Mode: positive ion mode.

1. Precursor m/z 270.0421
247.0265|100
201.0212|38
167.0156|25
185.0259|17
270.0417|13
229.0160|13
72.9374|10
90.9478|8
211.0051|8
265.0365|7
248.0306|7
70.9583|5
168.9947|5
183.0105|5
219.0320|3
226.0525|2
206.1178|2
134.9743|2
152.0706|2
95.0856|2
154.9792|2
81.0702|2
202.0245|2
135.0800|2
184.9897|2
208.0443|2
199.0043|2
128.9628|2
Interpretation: Likely iron adduct ion: FeC10H16NO4+. It comes off at 2.7 min.

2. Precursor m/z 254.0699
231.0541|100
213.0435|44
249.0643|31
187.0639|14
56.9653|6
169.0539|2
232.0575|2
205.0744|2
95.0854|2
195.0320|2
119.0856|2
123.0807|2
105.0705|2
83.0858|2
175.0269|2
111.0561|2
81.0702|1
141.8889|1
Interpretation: Likely metal adduct ion. It comes off at 2.7 min.

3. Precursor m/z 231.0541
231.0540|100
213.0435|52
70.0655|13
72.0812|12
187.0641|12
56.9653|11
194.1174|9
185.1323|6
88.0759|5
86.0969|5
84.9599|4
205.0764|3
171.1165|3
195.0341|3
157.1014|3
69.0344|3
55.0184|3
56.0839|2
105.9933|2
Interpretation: Likely metal adduct ion. This scan alone may not settle the call. It comes off at 2.7 min.

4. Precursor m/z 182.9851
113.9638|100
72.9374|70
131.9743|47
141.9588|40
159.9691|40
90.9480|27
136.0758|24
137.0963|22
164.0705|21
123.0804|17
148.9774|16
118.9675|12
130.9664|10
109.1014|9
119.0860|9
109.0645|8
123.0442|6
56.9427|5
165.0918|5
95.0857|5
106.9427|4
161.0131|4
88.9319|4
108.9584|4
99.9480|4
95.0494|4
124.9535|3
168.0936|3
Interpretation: Likely inorganic or metal-containing ion. It comes off at 2.7 min.

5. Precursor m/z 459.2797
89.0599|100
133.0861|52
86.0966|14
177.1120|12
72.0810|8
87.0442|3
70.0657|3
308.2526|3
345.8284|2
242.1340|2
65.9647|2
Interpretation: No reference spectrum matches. Formula: undetermined. Low-mass fragments fit 133.0861 C6H13O3+, 89.0599 C4H9O2+, 86.0966 C5H12N+, 72.0810 C4H10N+. Possible markers: 133.0861 (polyethylene glycol unit), 89.0599 (polyethylene glycol unit). It comes off at 2.8 min.

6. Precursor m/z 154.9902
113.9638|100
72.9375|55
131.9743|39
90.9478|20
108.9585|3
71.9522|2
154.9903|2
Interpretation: Likely inorganic or metal-containing ion. It comes off at 2.8 min.

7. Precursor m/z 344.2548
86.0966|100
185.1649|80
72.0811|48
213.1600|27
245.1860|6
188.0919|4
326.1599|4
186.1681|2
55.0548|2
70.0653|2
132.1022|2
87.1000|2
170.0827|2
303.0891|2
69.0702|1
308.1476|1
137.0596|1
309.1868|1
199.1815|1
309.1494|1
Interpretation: [M+H]+ of C17H33N3O4; a weak lead is Val-Leu-Ile, CCC(C)C(NC(=O)C(CC(C)C)NC(=O)C(N)C(C)C)C(=O)O or something close to it. Likely class: Polypeptides. It comes off at 2.8 min.
Peak formulas, by exact mass: m/z 72.0811 C4H10N+; m/z 86.0966 C5H12N+; m/z 185.1649 C10H21N2O+; m/z 188.0919 C8H14NO4+; m/z 213.1600 C11H21N2O2+; m/z 245.1860 C12H25N2O3+ loss of C5H9NO
Candidates for C17H33N3O4 [M+H]+, with the chance of each: Val-Ile-Ile, CCC(C)C(NC(=O)C(NC(=O)C(N)C(C)C)C(C)CC)C(=O)O 6%; Val-Ile-Leu, CCC(C)C(NC(=O)C(N)C(C)C)C(=O)NC(CC(C)C)C(=O)O 4%; Val-Leu-Ile, CCC(C)C(NC(=O)C(CC(C)C)NC(=O)C(N)C(C)C)C(=O)O 3%; something else 87%

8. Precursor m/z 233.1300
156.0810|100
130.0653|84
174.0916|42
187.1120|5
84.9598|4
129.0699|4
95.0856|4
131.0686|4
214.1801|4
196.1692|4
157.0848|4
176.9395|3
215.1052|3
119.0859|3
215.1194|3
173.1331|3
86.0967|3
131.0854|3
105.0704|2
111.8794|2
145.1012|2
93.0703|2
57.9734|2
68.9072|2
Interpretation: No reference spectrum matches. Formula: undetermined. Low-mass fragments fit 156.0810 C11H10N+, 130.0653 C9H8N+. Possible markers: 130.0653 (indole methylene). It comes off at 2.8 min.

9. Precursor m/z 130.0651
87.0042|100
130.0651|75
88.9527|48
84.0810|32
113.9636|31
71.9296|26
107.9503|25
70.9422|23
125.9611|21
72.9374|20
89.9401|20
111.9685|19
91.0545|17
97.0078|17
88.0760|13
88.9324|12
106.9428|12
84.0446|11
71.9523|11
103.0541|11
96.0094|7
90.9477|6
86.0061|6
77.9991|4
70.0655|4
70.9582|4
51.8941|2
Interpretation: Composition C9H8N+; not identified further. This ion alone may not settle the call. Much of the strong signal is not assigned to this ion. It comes off at 2.8 min.

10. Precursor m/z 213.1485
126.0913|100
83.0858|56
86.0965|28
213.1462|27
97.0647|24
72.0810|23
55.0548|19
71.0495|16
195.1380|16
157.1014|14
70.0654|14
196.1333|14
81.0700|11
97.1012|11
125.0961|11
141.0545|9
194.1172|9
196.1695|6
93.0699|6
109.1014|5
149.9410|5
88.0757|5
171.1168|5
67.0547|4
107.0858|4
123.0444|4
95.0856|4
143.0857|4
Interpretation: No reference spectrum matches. Formula: undetermined. Precursor loses H2O to 195.1380. Low-mass fragments fit 125.0961 C8H13O+, 109.1014 C8H13+, 97.1012 C7H13+, 93.0699 C7H9+, 83.0858 C6H11+, 81.0700 C6H9+, 71.0495 C4H7O+, 55.0548 C4H7+. It comes off at 2.8 min.

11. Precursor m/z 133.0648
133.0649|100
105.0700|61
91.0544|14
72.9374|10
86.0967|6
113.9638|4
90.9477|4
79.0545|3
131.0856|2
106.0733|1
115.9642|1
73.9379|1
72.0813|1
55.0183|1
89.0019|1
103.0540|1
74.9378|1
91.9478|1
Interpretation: Composition C9H9O+; not identified further. This scan alone may not settle the call. It comes off at 2.8 min.
Peak formulas, by exact mass: m/z 79.0545 C6H7+ loss of C3H2O; m/z 91.0544 C7H7+ loss of C2H2O; m/z 105.0700 C8H9+ loss of CO; m/z 133.0649 precursor
Candidates, with the chance of each: indan-2-one, O=C1Cc2ccccc2C1 as [M+H]+ 5%; Phenylacetylcarbinol, CC(=O)C(O)c1ccccc1 as [M+H-H2O]+ 5%; something else 90%

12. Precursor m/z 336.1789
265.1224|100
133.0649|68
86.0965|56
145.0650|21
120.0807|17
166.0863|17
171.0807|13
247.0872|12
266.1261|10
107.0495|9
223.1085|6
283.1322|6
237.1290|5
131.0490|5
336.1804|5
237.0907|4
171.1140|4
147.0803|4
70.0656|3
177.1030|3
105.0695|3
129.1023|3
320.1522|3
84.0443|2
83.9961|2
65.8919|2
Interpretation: Ion formula probably C18H26NO5+. This scan alone may not settle the call. It comes off at 2.8 min.
Peak formulas, by exact mass: m/z 107.0495 C7H7O+; m/z 131.0490 C9H7O+; m/z 133.0649 C9H9O+; m/z 145.0650 C10H9O+; m/z 147.0803 C10H11O+; m/z 166.0863 C9H12NO2+; m/z 171.0807 C12H11O+; m/z 237.0907 C16H13O2+ loss of C2H13NO3; m/z 265.1224 C18H17O2+ loss of H9NO3; m/z 283.1322 C18H19O3+ loss of 2 H2O + NH3; m/z 336.1804 precursor

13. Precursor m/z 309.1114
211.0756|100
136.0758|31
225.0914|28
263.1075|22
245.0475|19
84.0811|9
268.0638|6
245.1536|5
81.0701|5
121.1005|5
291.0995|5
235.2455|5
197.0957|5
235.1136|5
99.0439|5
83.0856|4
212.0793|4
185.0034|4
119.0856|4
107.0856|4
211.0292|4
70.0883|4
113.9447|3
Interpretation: Ion formula probably C19H17O4+. It comes off at 2.8 min.
Peak formulas, by exact mass: m/z 81.0701 C6H9+; m/z 99.0439 C5H7O2+; m/z 107.0856 C8H11+; m/z 119.0856 C9H11+; m/z 197.0957 C14H13O+; m/z 211.0756 C14H11O2+ loss of C5H6O2; m/z 225.0914 C15H13O2+ loss of C4H4O2; m/z 263.1075 C18H15O2+ loss of CH2O2

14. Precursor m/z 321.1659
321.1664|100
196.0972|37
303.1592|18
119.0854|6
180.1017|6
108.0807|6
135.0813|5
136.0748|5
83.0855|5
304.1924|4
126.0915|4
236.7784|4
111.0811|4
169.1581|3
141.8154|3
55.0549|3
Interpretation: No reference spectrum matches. Formula: undetermined. Low-mass fragments fit 135.0813 C9H11O+, 126.0915 C7H12NO+, 119.0854 C9H11+, 111.0811 C7H11O+, 108.0807 C7H10N+, 83.0855 C6H11+, 55.0549 C4H7+. It comes off at 2.8 min.

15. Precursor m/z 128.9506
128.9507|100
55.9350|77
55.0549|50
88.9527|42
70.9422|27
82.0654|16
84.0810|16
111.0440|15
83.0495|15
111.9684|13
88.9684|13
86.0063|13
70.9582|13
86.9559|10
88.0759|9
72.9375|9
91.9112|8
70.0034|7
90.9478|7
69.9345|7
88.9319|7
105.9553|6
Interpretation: Likely iron adduct ion: FeC2H3NO2+. It comes off at 2.9 min.

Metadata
Sample origin: Rattus norvegicus
Mass spectrometer: Q Exactive
Preparation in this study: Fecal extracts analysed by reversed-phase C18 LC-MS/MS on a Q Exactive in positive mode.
Material: feces
Treatment: prebiotic diet
Setting: chronic disruption of rhythms
Dataset: ONR Primary - Rat - fecal
Keywords: ONR, Stool, metabolomics, sleep, GNPS
